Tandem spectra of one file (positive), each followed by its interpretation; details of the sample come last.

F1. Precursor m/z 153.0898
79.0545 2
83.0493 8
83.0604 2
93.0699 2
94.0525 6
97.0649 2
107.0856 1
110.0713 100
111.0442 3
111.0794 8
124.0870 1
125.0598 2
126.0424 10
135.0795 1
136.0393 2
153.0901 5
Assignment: Likely formula C9H12O2 ([M+H]+, ion C9H13O2+). tR 28 s.

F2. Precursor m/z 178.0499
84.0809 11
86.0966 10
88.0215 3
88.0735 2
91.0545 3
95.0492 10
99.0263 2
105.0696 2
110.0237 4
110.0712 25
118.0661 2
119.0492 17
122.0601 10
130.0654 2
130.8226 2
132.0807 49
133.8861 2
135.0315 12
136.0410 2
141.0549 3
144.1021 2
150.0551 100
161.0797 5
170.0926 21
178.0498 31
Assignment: Likely formula C9H7NO3 ([M+H]+, ion C9H8NO3+). Confidence 0.74. tR 29 s.
Peaks: 95.0492 = C6H7O+ loss of C3HNO2; 110.0237 = C5H4NO2+ loss of C4H4O; 119.0492 = C8H7O+ loss of CHNO2; 122.0601 = C7H8NO+ loss of C2O2; 135.0315 = C7H5NO2+•; 150.0551 = C8H8NO2+ loss of CO; 178.0498 = C9H8NO3+ (precursor)

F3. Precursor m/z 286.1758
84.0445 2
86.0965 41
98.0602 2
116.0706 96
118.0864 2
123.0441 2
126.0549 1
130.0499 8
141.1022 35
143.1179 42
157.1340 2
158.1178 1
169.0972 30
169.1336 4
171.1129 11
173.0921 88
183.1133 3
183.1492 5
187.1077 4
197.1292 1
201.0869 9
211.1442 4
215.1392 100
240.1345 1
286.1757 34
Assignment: Likely formula C13H23N3O4 ([M+H]+, ion C13H24N3O4+). This scan alone may not settle the call. Confidence 0.93. tR 33 s.
Peaks: 86.0965 = C5H12N+; 116.0706 = C5H10NO2+ loss of C8H14N2O2; 130.0499 = C5H8NO3+ loss of C8H16N2O; 141.1022 = C7H13N2O+ loss of C6H11NO3; 143.1179 = C7H15N2O+ loss of C6H9NO3; 169.0972 = C8H13N2O2+ loss of C5H11NO2; 171.1129 = C8H15N2O2+ loss of C5H9NO2; 173.0921 = C7H13N2O3+ loss of C6H11NO; 183.1492 = C10H19N2O+ loss of C3H5NO3; 187.1077 = C8H15N2O3+ loss of C5H9NO; 201.0869 = C8H13N2O4+ loss of C5H11N; 211.1442 = C11H19N2O2+ loss of C2H5NO2; 215.1392 = C10H19N2O3+ loss of C3H5NO; 286.1757 = C13H24N3O4+ (precursor)

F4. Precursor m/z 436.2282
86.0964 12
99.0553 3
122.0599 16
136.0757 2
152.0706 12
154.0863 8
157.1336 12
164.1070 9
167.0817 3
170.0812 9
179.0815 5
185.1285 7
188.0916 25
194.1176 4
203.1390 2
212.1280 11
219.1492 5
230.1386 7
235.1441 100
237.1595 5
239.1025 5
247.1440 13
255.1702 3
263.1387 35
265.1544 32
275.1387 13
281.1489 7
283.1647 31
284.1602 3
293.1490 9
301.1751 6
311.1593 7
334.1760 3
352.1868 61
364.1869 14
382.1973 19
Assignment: Mass differences fit 3 H2O to 382.1973. By mass alone: 86.0964 C5H12N+. tR 33 s.

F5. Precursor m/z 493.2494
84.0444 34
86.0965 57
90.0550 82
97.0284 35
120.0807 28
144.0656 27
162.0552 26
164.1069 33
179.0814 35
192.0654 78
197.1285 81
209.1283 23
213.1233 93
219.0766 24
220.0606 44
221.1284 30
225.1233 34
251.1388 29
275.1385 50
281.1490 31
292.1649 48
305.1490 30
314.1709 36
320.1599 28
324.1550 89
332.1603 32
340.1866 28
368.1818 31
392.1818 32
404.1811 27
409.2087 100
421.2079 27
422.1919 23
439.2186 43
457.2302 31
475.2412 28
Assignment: Best ion formula, uncertain: C20H37N4O10+. Confidence 0.51. tR 34 s.
Peaks: 84.0444 = C4H6NO+; 86.0965 = C5H12N+; 90.0550 = C3H8NO2+; 97.0284 = C5H5O2+; 120.0807 = C8H10N+; 144.0656 = C6H10NO3+; 162.0552 = C9H8NO2+; 164.1069 = C10H14NO+; 179.0814 = C9H11N2O2+; 192.0654 = C10H10NO3+; 197.1285 = C10H17N2O2+; 209.1283 = C11H17N2O2+; 213.1233 = C10H17N2O3+; 219.0766 = C11H11N2O3+; 220.0606 = C11H10NO4+; 221.1284 = C12H17N2O2+; 225.1233 = C11H17N2O3+; 251.1388 = C13H19N2O3+; 281.1490 = C14H21N2O4+; 314.1709 = C14H24N3O5+ loss of C6H13NO5; 324.1550 = C17H24O6+•; 332.1603 = C17H22N3O4+ loss of C3H15NO6; 340.1866 = C16H26N3O5+ loss of C4H11NO5; 368.1818 = C17H26N3O6+ loss of C3H11NO4; 392.1818 = C19H26N3O6+ loss of CH11NO4; 404.1811 = C20H26N3O6+ loss of H11NO4; 422.1919 = C20H28N3O7+ loss of H9NO3; 439.2186 = C20H31N4O7+ loss of 3 H2O; 457.2302 = C20H33N4O8+ loss of 2 H2O; 475.2412 = C20H35N4O9+ loss of H2O

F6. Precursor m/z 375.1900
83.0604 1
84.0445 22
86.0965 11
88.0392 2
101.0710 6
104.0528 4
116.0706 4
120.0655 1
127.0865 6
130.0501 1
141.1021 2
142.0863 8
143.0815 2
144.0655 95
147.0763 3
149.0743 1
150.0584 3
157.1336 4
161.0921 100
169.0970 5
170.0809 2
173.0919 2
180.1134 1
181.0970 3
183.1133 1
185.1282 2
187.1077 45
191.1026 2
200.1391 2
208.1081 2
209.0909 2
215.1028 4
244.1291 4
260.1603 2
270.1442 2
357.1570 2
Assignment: By mass alone: 161.0921 C6H13N2O3+, 144.0655 C6H10NO3+, 101.0710 C4H9N2O+, 86.0965 C5H12N+, 84.0445 C4H6NO+. Formula candidates: C20H27N2O5+ (92% of fragment height). tR 34 s.

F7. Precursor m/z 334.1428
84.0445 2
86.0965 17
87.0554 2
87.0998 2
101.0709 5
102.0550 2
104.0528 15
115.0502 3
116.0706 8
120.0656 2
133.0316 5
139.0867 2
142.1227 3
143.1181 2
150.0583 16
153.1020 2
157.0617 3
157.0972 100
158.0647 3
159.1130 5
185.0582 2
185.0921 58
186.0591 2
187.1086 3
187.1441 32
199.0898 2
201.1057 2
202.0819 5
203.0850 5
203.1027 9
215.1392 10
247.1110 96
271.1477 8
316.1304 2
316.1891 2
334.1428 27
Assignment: [M+H]+ of C13H23N3O5S; a weak lead is Ser-Pro-Met, CSCCC(NC(=O)C1CCCN1C(=O)C(N)CO)C(=O)O or something close to it. Class: Carboxylic acids and derivatives. Confidence 0.51. tR 35 s.
Peaks: 86.0965 = C5H12N+; 101.0709 = C4H9N2O+; 104.0528 = C4H10NS+; 116.0706 = C5H10NO2+; 133.0316 = C5H9O2S+; 150.0583 = C5H12NO2S+ loss of C8H12N2O3; 157.0972 = C7H13N2O2+ loss of C6H11NO3S; 159.1130 = C7H15N2O2+ loss of C6H9NO3S; 185.0921 = C8H13N2O3+ loss of C5H11NO2S; 187.1441 = C9H19N2O2+ loss of C4H5NO3S; 202.0819 = C7H12N3O4+ loss of C6H12OS; 203.0850 = C8H15N2O2S+ loss of C5H9NO3; 203.1027 = C8H15N2O4+ loss of C5H9NOS; 215.1392 = C10H19N2O3+ loss of C3H5NO2S; 247.1110 = C10H19N2O3S+ loss of C3H5NO2; 334.1428 = C13H24N3O5S+ (precursor)
Possible structures for C13H23N3O5S [M+H]+ (probability): Ser-Pro-Met, CSCCC(NC(=O)C1CCCN1C(=O)C(N)CO)C(=O)O, p=0.38; none of these, p=0.62

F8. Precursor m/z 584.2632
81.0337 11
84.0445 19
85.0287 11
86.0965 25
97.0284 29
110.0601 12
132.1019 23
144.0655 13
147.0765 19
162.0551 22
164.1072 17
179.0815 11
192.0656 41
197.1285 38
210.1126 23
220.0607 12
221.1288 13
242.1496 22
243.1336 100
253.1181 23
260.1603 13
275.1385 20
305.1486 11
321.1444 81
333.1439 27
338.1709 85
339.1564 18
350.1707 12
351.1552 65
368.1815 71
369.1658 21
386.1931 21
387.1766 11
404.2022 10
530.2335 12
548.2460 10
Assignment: Mass differences fit 3 H2O to 530.2335, C12H20O10 to 260.1603. By mass alone: 147.0765 C5H11N2O3+, 144.0655 C6H10NO3+, 86.0965 C5H12N+, 85.0287 C4H5O2+, 84.0445 C4H6NO+. tR 35 s.

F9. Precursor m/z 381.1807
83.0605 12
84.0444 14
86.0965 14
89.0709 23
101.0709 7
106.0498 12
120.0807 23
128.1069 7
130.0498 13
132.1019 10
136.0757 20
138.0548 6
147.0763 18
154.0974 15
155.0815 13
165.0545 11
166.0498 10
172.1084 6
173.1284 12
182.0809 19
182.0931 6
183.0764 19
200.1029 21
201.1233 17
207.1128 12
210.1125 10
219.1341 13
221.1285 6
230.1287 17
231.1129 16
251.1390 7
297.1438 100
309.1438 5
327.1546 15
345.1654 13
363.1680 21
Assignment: By mass alone: 147.0763 C5H11N2O3+, 130.0498 C5H8NO3+, 120.0807 C8H10N+, 106.0498 C3H8NO3+, 101.0709 C4H9N2O+, 89.0709 C3H9N2O+, 86.0965 C5H12N+, 84.0444 C4H6NO+, 83.0605 C4H7N2+. Formula candidates: C14H29N4O6S+ (91% of fragment height). tR 35 s.

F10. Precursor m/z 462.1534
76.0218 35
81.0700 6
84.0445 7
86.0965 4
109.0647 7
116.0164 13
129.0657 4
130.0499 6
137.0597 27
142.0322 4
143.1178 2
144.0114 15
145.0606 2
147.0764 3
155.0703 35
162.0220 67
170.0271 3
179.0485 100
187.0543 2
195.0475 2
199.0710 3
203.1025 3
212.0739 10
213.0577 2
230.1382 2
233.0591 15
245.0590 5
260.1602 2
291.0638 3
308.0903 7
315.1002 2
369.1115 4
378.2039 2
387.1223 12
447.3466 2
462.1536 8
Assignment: Likely formula C18H27N3O9S ([M+H]+, ion C18H28N3O9S+). Class: Carboxylic acids and derivatives. Confidence 0.85. tR 35 s.
Peaks: 76.0218 = C2H6NS+; 81.0700 = C6H9+; 84.0445 = C4H6NO+; 109.0647 = C7H9O+; 116.0164 = C4H6NOS+; 130.0499 = C5H8NO3+; 137.0597 = C8H9O2+; 142.0322 = C6H8NOS+; 144.0114 = C5H6NO2S+; 155.0703 = C8H11O3+; 162.0220 = C5H8NO3S+; 212.0739 = C10H14NO2S+; 308.0903 = C10H18N3O6S+ loss of C8H10O3; 369.1115 = C16H21N2O6S+ loss of C2H7NO3; 387.1223 = C16H23N2O7S+ loss of C2H5NO2; 462.1536 = C18H28N3O9S+ (precursor)

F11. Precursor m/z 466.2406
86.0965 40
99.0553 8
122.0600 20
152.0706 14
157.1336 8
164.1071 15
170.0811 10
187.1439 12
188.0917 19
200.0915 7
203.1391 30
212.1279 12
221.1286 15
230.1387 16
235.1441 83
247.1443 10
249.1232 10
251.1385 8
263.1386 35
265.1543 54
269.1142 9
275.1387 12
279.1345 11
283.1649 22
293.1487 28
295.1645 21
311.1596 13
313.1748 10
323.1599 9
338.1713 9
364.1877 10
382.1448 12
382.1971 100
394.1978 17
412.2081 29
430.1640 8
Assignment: Mass differences fit 3 H2O to 412.2081. By mass alone: 99.0553 C4H7N2O+, 86.0965 C5H12N+. Formula candidates: C20H32N7O6+ (100% of fragment height). tR 35 s.

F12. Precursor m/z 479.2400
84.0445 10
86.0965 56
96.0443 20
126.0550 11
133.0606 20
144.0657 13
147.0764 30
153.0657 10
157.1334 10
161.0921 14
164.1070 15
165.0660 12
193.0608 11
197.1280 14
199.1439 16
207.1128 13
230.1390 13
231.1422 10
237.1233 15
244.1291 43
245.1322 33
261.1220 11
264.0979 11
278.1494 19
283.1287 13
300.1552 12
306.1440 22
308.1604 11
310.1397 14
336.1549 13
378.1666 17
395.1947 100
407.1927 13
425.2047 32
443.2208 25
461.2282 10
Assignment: Mass differences fit H2O to 461.2282, 2 H2O to 443.2208. By mass alone: 147.0764 C5H11N2O3+, 144.0657 C6H10NO3+, 86.0965 C5H12N+, 84.0445 C4H6NO+. Formula candidates: C25H31N6O4+ (100% of fragment height). tR 36 s.

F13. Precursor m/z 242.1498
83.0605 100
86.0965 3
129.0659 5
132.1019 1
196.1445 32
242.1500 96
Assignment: Likely formula C11H19N3O3 ([M+H]+, ion C11H20N3O3+). Class: Carboxylic acids and derivatives. Confidence 0.84. tR 36 s.
Peaks: 83.0605 = C4H7N2+ loss of C7H13NO3; 129.0659 = C5H9N2O2+ loss of C6H11NO; 196.1445 = C10H18N3O+ loss of CH2O2; 242.1500 = C11H20N3O3+ (precursor)
Possible structures for C11H19N3O3 [M+H]+ (probability): CC(C)CC(NC(=O)C1CCC(N)=N1)C(=O)O (in silico), p=0.10; CCC(C)C(NC(=O)C1CCC(N)=N1)C(=O)O (in silico), p=0.09; none of these, p=0.81

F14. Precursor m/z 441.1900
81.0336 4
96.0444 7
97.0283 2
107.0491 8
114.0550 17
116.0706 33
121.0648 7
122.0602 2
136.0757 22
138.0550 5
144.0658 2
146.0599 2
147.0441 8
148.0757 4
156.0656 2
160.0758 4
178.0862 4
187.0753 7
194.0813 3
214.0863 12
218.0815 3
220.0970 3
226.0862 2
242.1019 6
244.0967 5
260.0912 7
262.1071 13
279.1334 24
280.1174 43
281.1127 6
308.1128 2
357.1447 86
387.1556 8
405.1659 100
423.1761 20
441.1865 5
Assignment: Likely formula C20H28N2O9 ([M+H]+, ion C20H29N2O9+). Confidence 0.81. tR 37 s.
Peaks: 96.0444 = C5H6NO+; 107.0491 = C7H7O+; 114.0550 = C5H8NO2+; 116.0706 = C5H10NO2+; 121.0648 = C8H9O+; 136.0757 = C8H10NO+; 138.0550 = C7H8NO2+; 147.0441 = C9H7O2+; 148.0757 = C9H10NO+; 187.0753 = C12H11O2+; 214.0863 = C13H12NO2+; 242.1019 = C11H16NO5+ loss of C9H13NO4; 244.0967 = C14H14NO3+ loss of C6H15NO6; 260.0912 = C14H14NO4+ loss of C6H15NO5; 262.1071 = C14H16NO4+ loss of C6H13NO5; 279.1334 = C14H19N2O4+ loss of C6H10O5; 280.1174 = C14H18NO5+ loss of C6H11NO4; 281.1127 = C13H17N2O5+ loss of C7H12O4; 357.1447 = C19H21N2O5+ loss of CH8O4; 387.1556 = C20H23N2O6+ loss of 3 H2O; 405.1659 = C20H25N2O7+ loss of 2 H2O; 423.1761 = C20H27N2O8+ loss of H2O; 441.1865 = C20H29N2O9+ (precursor)
Possible structures for C20H28N2O9 [M+H]+ (probability): O=C(CNC(Cc1ccc(O)cc1)C(=O)N1CCCC1C(=O)O)C(O)C(O)C(O)CO (in silico), p=0.09; O=C(O)C1CCCN1C(=O)C(Cc1ccc(O)cc1)NCC1(O)OC(CO)C(O)C1O (in silico), p=0.05; none of these, p=0.86

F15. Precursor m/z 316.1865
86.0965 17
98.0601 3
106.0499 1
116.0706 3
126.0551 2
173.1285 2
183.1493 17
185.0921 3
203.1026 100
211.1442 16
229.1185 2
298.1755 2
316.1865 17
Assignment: [M+H]+ of C14H25N3O5; a weak lead is Ile-Pro-Ser, CCC(C)C(N)C(=O)N1CCCC1C(=O)NC(CO)C(=O)O or something close to it. Class: Polypeptides. Confidence 0.52. tR 37 s.
Peaks: 86.0965 = C5H12N+; 183.1493 = C10H19N2O+ loss of C4H7NO4; 203.1026 = C8H15N2O4+ loss of C6H11NO; 211.1442 = C11H19N2O2+ loss of C3H7NO3; 316.1865 = C14H26N3O5+ (precursor)
Possible structures for C14H25N3O5 [M+H]+ (probability): Ile-Pro-Ser, CCC(C)C(N)C(=O)N1CCCC1C(=O)NC(CO)C(=O)O, p=0.25; Leu-Pro-Ser, CC(C)CC(N)C(=O)N1CCCC1C(=O)NC(CO)C(=O)O, p=0.20; none of these, p=0.55

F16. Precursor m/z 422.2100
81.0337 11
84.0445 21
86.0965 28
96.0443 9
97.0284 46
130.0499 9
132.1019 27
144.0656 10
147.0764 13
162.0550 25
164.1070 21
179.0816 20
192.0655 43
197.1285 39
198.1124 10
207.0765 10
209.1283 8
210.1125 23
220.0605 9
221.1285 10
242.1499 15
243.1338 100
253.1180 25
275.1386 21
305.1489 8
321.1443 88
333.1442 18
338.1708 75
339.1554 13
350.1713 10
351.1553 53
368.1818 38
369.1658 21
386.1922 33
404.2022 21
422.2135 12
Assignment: By mass alone: 147.0764 C5H11N2O3+, 144.0656 C6H10NO3+, 130.0499 C5H8NO3+, 86.0965 C5H12N+, 84.0445 C4H6NO+. tR 38 s.

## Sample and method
Organism or sample type: Zea mays, Bacillus subtilis
MS platform: Q-Exactive
Preparation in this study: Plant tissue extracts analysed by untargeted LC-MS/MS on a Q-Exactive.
Material: seed
Time: time point T4
Study: Corn Time Laps II
Tags: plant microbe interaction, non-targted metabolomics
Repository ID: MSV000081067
